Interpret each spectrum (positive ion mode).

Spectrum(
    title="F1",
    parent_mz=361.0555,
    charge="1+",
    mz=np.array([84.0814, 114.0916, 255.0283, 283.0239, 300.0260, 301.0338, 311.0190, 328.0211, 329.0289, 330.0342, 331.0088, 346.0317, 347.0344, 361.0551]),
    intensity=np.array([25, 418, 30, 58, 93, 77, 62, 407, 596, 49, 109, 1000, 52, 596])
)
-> Small ions: 114.0916 C6H12NO+. No formula scored well. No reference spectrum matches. RT 169 s.

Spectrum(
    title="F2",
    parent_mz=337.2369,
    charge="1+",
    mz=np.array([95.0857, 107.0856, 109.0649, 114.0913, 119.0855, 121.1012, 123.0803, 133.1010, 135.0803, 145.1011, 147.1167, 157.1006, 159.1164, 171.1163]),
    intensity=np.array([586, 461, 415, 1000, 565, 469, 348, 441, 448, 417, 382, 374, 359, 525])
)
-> Small ions: 159.1164 C12H15+, 145.1011 C11H13+, 119.0855 C9H11+, 107.0856 C8H11+, 95.0857 C7H11+. No formula scored well. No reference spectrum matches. RT 167 s.

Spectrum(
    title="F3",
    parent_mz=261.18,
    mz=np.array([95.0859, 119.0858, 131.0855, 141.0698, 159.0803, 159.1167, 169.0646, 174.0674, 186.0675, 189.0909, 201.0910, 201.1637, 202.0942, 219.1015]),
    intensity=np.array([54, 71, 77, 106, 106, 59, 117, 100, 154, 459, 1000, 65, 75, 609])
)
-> Small ions: 95.0859 C7H11+. No formula scored well. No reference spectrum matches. RT 157 s.

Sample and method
Source: Euphorbiaceae
Mass spectrometer: Q-Exactive Plus
Preparation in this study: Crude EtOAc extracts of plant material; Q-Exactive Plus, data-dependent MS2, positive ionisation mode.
Extract: ethyl acetate
Method: Q-Exactive Plus, ddMS2, positive mode
Material: plant crude extract
Setting: New Caledonia
Title: New Caledonian Euphorbiaceae part1
